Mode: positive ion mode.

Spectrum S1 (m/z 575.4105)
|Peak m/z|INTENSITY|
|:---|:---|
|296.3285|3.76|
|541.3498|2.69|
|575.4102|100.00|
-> Best ion formula, uncertain: C29H60NaO9+. Another ion of the same compound would help confirm this. It comes off at 533 s.

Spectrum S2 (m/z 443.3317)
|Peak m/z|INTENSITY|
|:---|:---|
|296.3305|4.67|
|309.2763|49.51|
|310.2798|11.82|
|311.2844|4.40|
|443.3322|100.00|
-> C23H48NaO6+; most likely C23H48O6 as [M+Na]+. No structure assigned. Class: Organooxygen compounds. Another ion of the same compound would help confirm this. It comes off at 535 s.

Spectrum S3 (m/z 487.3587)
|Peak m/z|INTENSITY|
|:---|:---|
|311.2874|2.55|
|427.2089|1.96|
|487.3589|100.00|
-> Best ion formula, uncertain: C25H52NaO7+. Another ion of the same compound would help confirm this. It comes off at 539 s.

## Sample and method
Organism listed for the study: Homo sapiens
Mass spectrometer: maXis
Material: child mattress dust
Health: asthma
Dataset: Mattress Dust
Repository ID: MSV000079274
